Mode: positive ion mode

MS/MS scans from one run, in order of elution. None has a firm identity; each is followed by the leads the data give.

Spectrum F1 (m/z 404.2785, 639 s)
major, above 30% of base peak:
404.2806 [C24H38NO4+ (precursor)], 386.2697, 283.2617 [C18H35O2+], 109.1008 [C8H13+], 107.0851 [C8H11+], 95.0852 [C7H11+], 81.0698 [C6H9+]
moderate, 10-30%:
151.1115 [C10H15O+], 123.1162 [C9H15+], 95.0490 [C6H7O+]
Call: Ion formula C24H38NO4+; adduct and structure open.

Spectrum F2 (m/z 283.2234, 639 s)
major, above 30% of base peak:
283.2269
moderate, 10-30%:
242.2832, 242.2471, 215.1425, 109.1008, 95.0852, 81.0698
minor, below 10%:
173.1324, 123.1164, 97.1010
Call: Small ions: 81.0698 C6H9+.

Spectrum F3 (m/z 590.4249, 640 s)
major, above 30% of base peak:
291.2308 [C19H31O2+], 149.0959 [C10H13O+], 133.0855, 121.0643 [C8H9O+], 89.0595
moderate, 10-30%:
573.3969 [C31H57O9+ (loss of NH3)], 247.2048 [C17H27O+], 177.1117, 165.0901 [C10H13O2+], 109.1009 [C8H13+]
Call: [M+NH4]+ of C31H56O9; a weak lead is CCCCCCCCCc1ccc(OCCOCCOCCOCCOCCOCCOCCOCCO)cc1 or something close to it.
Ranked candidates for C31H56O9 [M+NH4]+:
CCCCCCCCCc1ccc(OCCOCCOCCOCCOCCOCCOCCOCCO)cc1, p=0.09
CCCCCCC(C)(C)c1ccc(OCCOCCOCCOCCOCCOCCOCCOCCO)cc1, p=0.06
CCCCCCCCCc1ccccc1OCCOCCOCCOCCOCCOCCOCCOCCO, p=0.03
other, p=0.82

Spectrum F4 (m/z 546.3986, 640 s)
major, above 30% of base peak:
291.2305 [C19H31O2+], 133.0855, 121.0644 [C8H9O+], 89.0595
moderate, 10-30%:
529.3724 [C29H53O8+ (loss of NH3)], 403.2320 [C20H35O8+], 247.2046 [C17H27O+], 177.1118, 165.0905 [C10H13O2+], 85.1010 [C6H13+]
Call: [M+NH4]+ of C29H52O8; a weak lead is CCCCCCCCCc1ccc(OCCOCCOCCOCCOCCOCCOCCO)cc1 or something close to it. Likely class: Benzene and substituted derivatives.
Ranked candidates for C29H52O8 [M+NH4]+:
CCCCCCCCCc1ccc(OCCOCCOCCOCCOCCOCCOCCO)cc1, p=0.22
CCCCCCC(C)(C)c1ccc(OCCOCCOCCOCCOCCOCCOCCO)cc1, p=0.18
other, p=0.60

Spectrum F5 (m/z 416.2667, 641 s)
major, above 30% of base peak:
319.2831 [C18H39O4+ (loss of H3NO3S)], 151.0961 [C6H15O4+], 133.0855, 89.0595 [C4H9O2+]
moderate, 10-30%:
85.1011 [C6H13+]
minor, below 10%:
107.0700 [C4H11O3+]
Call: [M+NH4]+ of C18H38O7S; a weak lead is 2-[2-(2-dodecoxyethoxy)ethoxy]ethyl hydrogen sulfate, CCCCCCCCCCCCOCCOCCOCCOS(=O)(=O)O or something close to it. Likely class: Organic sulfuric acids and derivatives.
Ranked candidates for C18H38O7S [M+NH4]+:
2-[2-(2-dodecoxyethoxy)ethoxy]ethyl hydrogen sulfate, CCCCCCCCCCCCOCCOCCOCCOS(=O)(=O)O, p=0.70
other, p=0.30

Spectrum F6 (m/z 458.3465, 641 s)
major, above 30% of base peak:
315.1792 [C16H27O6+], 165.0906 [C10H13O2+], 133.0855, 121.0644 [C8H9O+], 89.0595
moderate, 10-30%:
441.3197 [C25H45O6+ (loss of NH3)], 291.2307, 247.2048 [C17H27O+], 209.1165 [C12H17O3+], 85.1010 [C6H13+]
Call: [M+NH4]+ of C25H44O6; a weak lead is CCCCCCCCCc1ccc(OCCOCCOCCOCCOCCO)cc1 or something close to it.
Ranked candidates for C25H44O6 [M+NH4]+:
CCCCCCC(C)(C)c1ccc(OCCOCCOCCOCCOCCO)cc1, p=0.28
CCCCCCCCCc1ccc(OCCOCCOCCOCCOCCO)cc1, p=0.14
other, p=0.58

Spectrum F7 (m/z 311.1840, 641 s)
major, above 30% of base peak:
237.1114 [C13H17O4+ (loss of C4H10O)], 209.1166 [C12H17O3+]
moderate, 10-30%:
255.1218 [C13H19O5+ (loss of C4H8)]
minor, below 10%:
311.1839 [C17H27O5+ (precursor)], 293.1734 [C17H25O4+ (loss of H2O)], 191.1060 [C12H15O2+], 181.0490 [C9H9O4+], 153.0542 [C8H9O3+], 111.0437 [C6H7O2+]
Call: Ion formula probably C17H27O5+.

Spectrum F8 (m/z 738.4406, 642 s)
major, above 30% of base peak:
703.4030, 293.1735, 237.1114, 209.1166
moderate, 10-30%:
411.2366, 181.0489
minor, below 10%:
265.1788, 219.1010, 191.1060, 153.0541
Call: Mass differences fit H2O + NH3 to 703.4030. Candidate ion formulas, none certain: C39H64NO12+ 0.77. Under C39H64NO12+: fragments: 703.4030 C39H59O11+, 411.2366 C22H35O7+, 293.1735 C17H25O4+, 265.1788 C16H25O3+, 237.1114 C13H17O4+, 219.1010 C13H15O3+, 209.1166 C12H17O3+, 191.1060 C12H15O2+, 181.0489 C9H9O4+, 153.0541 C8H9O3+.

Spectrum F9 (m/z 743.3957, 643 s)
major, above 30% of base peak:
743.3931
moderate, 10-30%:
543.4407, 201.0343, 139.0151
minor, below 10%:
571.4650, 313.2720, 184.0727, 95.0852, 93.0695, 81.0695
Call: Small ions: 95.0852 C7H11+, 93.0695 C7H9+, 81.0695 C6H9+.

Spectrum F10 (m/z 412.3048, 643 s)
major, above 30% of base peak:
371.1624, 311.1844 [C17H27O5+], 237.1117, 209.1165 [C12H17O3+], 138.0909, 109.1011 [C8H13+], 95.0853 [C7H11+]
moderate, 10-30%:
107.0853 [C8H11+], 93.0697 [C7H9+], 81.0697 [C6H9+]
Call: Ion formula probably C23H42NO5+.

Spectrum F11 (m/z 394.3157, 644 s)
major, above 30% of base peak:
281.2103 [C17H29O3+], 249.1842, 113.0957 [C7H13O+]
moderate, 10-30%:
266.2104, 233.1529, 227.2002, 189.1633 [C14H21+], 95.0852 [C7H11+], 93.0699 [C7H9+], 81.0698 [C6H9+]
Call: Likely formula C20H40O6 ([M+NH4]+, ion C20H44NO6+). A better scan would help confirm this.
Ranked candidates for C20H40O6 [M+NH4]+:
2-[2-[2-(2-hydroxyethoxy)ethoxy]ethoxy]ethyl dodecanoate, CCCCCCCCCCCC(=O)OCCOCCOCCOCCO, p=0.19
other, p=0.81

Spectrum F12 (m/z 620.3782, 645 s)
major, above 30% of base peak:
293.1735 [C17H25O4+], 237.1114 [C13H17O4+], 209.1166 [C12H17O3+]
moderate, 10-30%:
311.1840 [C17H27O5+], 275.1631 [C17H23O3+], 191.1061 [C12H15O2+], 181.0491 [C9H9O4+]
minor, below 10%:
585.3408 [C34H49O8+ (loss of H2O + NH3)], 265.1792 [C16H25O3+], 219.1013 [C13H15O3+]
Call: Ion formula probably C34H54NO9+.

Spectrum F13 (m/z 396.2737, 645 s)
major, above 30% of base peak:
323.1849 [C18H27O5+ (loss of C4H11N)], 309.1668, 305.1729, 291.1589, 267.1218 [C14H19O5+], 249.1108, 149.0227 [C8H5O3+], 109.1009 [C8H13+], 93.0697 [C7H9+], 81.0699 [C6H9+]
Call: Likely formula C22H34O5 ([M+NH4]+, ion C22H38NO5+).

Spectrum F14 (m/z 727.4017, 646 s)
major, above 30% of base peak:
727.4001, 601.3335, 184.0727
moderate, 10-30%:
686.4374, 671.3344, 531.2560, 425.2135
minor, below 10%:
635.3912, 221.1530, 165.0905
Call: Candidate ion formulas, none certain: C39H60NaO11+ 0.27.

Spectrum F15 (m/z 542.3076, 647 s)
major, above 30% of base peak:
480.3072 [C28H43NNaO4+ (loss of CH2O3)]
moderate, 10-30%:
542.3056 [C29H45NNaO7+ (precursor)], 456.3068 [C26H43NNaO4+ (loss of C3H2O3)]
minor, below 10%:
330.2038 [C18H29NNaO3+], 199.1686 [C12H23O2+], 119.0854 [C9H11+], 117.0905 [C6H13O2+], 109.1009 [C8H13+], 107.0854 [C8H11+], 93.0696 [C7H9+]
Call: Ion formula probably C29H45NNaO7+.

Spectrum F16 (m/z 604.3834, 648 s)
major, above 30% of base peak:
293.1733 [C17H25O4+], 237.1114 [C13H17O4+], 209.1167 [C12H17O3+]
moderate, 10-30%:
513.2833, 475.2305 [C26H35O8+]
minor, below 10%:
311.1845 [C17H27O5+], 221.1165 [C13H17O3+], 181.0494 [C9H9O4+], 177.1268 [C12H17O+], 85.0283 [C4H5O2+]
Call: Likely formula C34H50O8 ([M+NH4]+, ion C34H54NO8+).

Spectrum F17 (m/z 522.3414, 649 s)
major, above 30% of base peak:
487.3040 [C29H43O6+ (loss of H2O + NH3)]
moderate, 10-30%:
403.2466 [C24H35O5+], 263.1633 [C16H23O3+]
minor, below 10%:
431.2403, 347.1839 [C20H27O5+], 250.1555, 247.1684 [C16H23O2+], 222.1607, 153.0907 [C9H13O2+], 109.1010 [C8H13+]
Call: Likely formula C29H44O7 ([M+NH4]+, ion C29H48NO7+).

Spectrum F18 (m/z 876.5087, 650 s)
major, above 30% of base peak:
823.4632 [C47H67O12+ (loss of 2 H2O + NH3)], 805.4498 [C47H65O11+ (loss of H9NO3)], 213.1111 [C11H17O4+], 195.1010 [C11H15O3+], 177.0906 [C11H13O2+], 161.0958 [C11H13O+], 149.0958 [C10H13O+], 139.0749 [C8H11O2+], 107.0854 [C8H11+], 85.0647 [C5H9O+]
Call: [M+NH4]+ of C47H70O14; a weak lead is CC1=CC(C)CC2(C)CCC(O2)C23CCC(C)(CC(O2)C2OC(C)(CC2=O)C2OC4(CCCC(O4)C(C)C(=O)OC4CC(C5(O)OCCC(C)C5O)OC4C=C1)CCC2O)O3 or something close to it.

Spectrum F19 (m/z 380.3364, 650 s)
major, above 30% of base peak:
363.3101 [C20H43O5+ (loss of NH3)], 339.1573, 195.1222 [C8H19O5+], 133.0856, 117.0907 [C6H13O2+], 89.0595, 85.1011 [C6H13+]
moderate, 10-30%:
142.9379, 113.1322 [C8H17+], 97.1010 [C7H13+]
Call: Likely 3,6,9,12-Tetraoxatetracosan-1-ol, CCCCCCCCCCCCOCCOCCOCCOCCO or a close isomer (C20H42O5, [M+NH4]+). Likely class: Organooxygen compounds.
Ranked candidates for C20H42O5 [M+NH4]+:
3,6,9,12-Tetraoxatetracosan-1-ol, CCCCCCCCCCCCOCCOCCOCCOCCO, p=0.41
CCCCCCCCOCC(C)OCC(C)OCC(C)OCC(C)O, p=0.05
other, p=0.54

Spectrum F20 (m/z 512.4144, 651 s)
major, above 30% of base peak:
133.0856, 89.0595 [C4H9O2+]
moderate, 10-30%:
495.3878 [C26H55O8+ (loss of NH3)], 177.1117 [C8H17O4+], 85.1010 [C6H13+]
minor, below 10%:
327.2004 [C14H31O8+], 301.2724, 257.2467 [C16H33O2+], 117.0906 [C6H13O2+], 87.0439 [C4H7O2+]
Call: Likely Dodecylheptaglycol, CCCCCCCCCCCCOCCOCCOCCOCCOCCOCCOCCO or a close isomer (C26H54O8, [M+NH4]+). Likely class: Organooxygen compounds.
Ranked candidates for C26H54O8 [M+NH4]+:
Dodecylheptaglycol, CCCCCCCCCCCCOCCOCCOCCOCCOCCOCCOCCO, p=0.70
other, p=0.30

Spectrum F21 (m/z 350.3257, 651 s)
major, above 30% of base peak:
151.0961 [C6H15O4+], 89.0595, 85.1010 [C6H13+]
moderate, 10-30%:
333.2991 [C19H41O4+ (loss of NH3)], 133.0855, 87.0439 [C4H7O2+]
minor, below 10%:
107.0699 [C4H11O3+], 99.1166 [C7H15+]
Call: [M+NH4]+ of C19H40O4; a weak lead is 2-[2-(2-tridecoxyethoxy)ethoxy]ethanol, CCCCCCCCCCCCCOCCOCCOCCO or something close to it.
Ranked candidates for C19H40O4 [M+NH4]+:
2-[2-(2-tridecoxyethoxy)ethoxy]ethanol, CCCCCCCCCCCCCOCCOCCOCCO, p=0.57
other, p=0.43

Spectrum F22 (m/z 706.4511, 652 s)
major, above 30% of base peak:
615.3506, 293.1735 [C17H25O4+], 237.1114 [C13H17O4+], 209.1166 [C12H17O3+]
moderate, 10-30%:
671.4124 [C39H59O9+ (loss of H2O + NH3)], 559.2878, 219.1747 [C15H23O+], 184.0729 [C9H12O4+•]
minor, below 10%:
323.1840 [C18H27O5+], 181.0487 [C9H9O4+]
Call: Ion formula probably C39H64NO10+.

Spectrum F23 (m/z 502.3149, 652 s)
major, above 30% of base peak:
453.2991, 397.2345, 341.1734 [C21H25O4+], 265.1416, 154.1223 [C9H16NO+], 133.1007, 112.1116 [C7H14N+], 107.0855 [C8H11+], 95.0855 [C7H11+], 93.0696 [C7H9+]
Call: Ion formula probably C29H44NO6+.

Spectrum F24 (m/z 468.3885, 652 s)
major, above 30% of base peak:
133.0855, 89.0595
moderate, 10-30%:
451.3614 [C24H51O7+ (loss of NH3)], 283.1740 [C12H27O7+], 177.1117, 85.1011 [C6H13+]
minor, below 10%:
301.2725, 257.2467 [C16H33O2+], 117.0907 [C6H13O2+], 97.1009 [C7H13+]
Call: Likely formula C24H50O7 ([M+NH4]+, ion C24H54NO7+). Likely class: Organooxygen compounds.
Ranked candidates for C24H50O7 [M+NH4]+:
Hexaethylene glycol monododecyl ether, CCCCCCCCCCCCOCCOCCOCCOCCOCCOCCO, p=0.38
CCCCCCCCCCC(C)OCCOCCOCCOCCOCCOCCO (in silico), p=0.05
other, p=0.57

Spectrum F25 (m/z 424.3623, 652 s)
major, above 30% of base peak:
133.0855, 89.0595
moderate, 10-30%:
407.3356 [C22H47O6+ (loss of NH3)], 239.1483 [C10H23O6+], 177.1117, 85.1011 [C6H13+]
minor, below 10%:
257.2468
Call: Likely Laureth-5, CCCCCCCCCCCCOCCOCCOCCOCCOCCO or a close isomer (C22H46O6, [M+NH4]+).
Ranked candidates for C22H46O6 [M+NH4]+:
Laureth-5, CCCCCCCCCCCCOCCOCCOCCOCCOCCO, p=0.82
other, p=0.18

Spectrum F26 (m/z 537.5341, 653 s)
major, above 30% of base peak:
282.2780 [C18H36NO+]
moderate, 10-30%:
299.3044 [C18H39N2O+], 281.2939 [C18H37N2+]
minor, below 10%:
537.5339 [C34H69N2O2+ (precursor)]
Call: Likely N-[2-(hexadecanoylamino)ethyl]hexadecanamide, CCCCCCCCCCCCCCCC(=O)NCCNC(=O)CCCCCCCCCCCCCCC or a close isomer (C34H68N2O2, [M+H]+). Likely class: Fatty Acyls.
Ranked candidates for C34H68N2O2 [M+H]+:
N-[2-(hexadecanoylamino)ethyl]hexadecanamide, CCCCCCCCCCCCCCCC(=O)NCCNC(=O)CCCCCCCCCCCCCCC, p=0.73
2-hexyl-N-[2-(2-hexyldecanoylamino)ethyl]decanamide, CCCCCCCCC(CCCCCC)C(=O)NCCNC(=O)C(CCCCCC)CCCCCCCC, p=0.04
other, p=0.23

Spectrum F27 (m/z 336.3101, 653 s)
major, above 30% of base peak:
151.0961 [C6H15O4+], 133.0855, 89.0594
moderate, 10-30%:
319.2888, 109.1009 [C8H13+], 97.1009 [C7H13+], 95.0852 [C7H11+], 85.1010 [C6H13+], 83.0854 [C6H11+], 81.0698 [C6H9+]
Call: Likely Triethylene Glycol Monododecyl Ether, CCCCCCCCCCCCOCCOCCOCCO or a close isomer (C18H38O4, [M+NH4]+). Likely class: Organooxygen compounds.
Ranked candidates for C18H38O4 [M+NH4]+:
Triethylene Glycol Monododecyl Ether, CCCCCCCCCCCCOCCOCCOCCO, p=0.78
2-[2-[2-(3-methylundecoxy)ethoxy]ethoxy]ethanol, CCCCCCCCC(C)CCOCCOCCOCCO, p=0.03
other, p=0.19

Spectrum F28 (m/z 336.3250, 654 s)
major, above 30% of base peak:
319.3005, 301.2876 [C22H37+ (loss of H2O + NH3)], 151.0961, 109.1009 [C8H13+], 97.1009 [C7H13+], 95.0853 [C7H11+], 89.0595, 83.0854 [C6H11+], 81.0698 [C6H9+]
moderate, 10-30%:
133.0855
Call: Ion formula probably C22H42NO+.

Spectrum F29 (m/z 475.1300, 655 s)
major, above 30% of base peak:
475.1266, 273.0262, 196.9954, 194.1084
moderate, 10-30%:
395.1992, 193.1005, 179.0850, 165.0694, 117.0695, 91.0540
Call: Small ions: 117.0695 C9H9+, 91.0540 C7H7+.

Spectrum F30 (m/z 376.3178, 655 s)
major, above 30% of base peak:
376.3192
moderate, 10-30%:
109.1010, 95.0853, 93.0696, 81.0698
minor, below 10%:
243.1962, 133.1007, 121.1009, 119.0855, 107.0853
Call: Small ions: 119.0855 C9H11+, 109.1010 C8H13+, 107.0853 C8H11+, 95.0853 C7H11+, 93.0696 C7H9+, 81.0698 C6H9+.
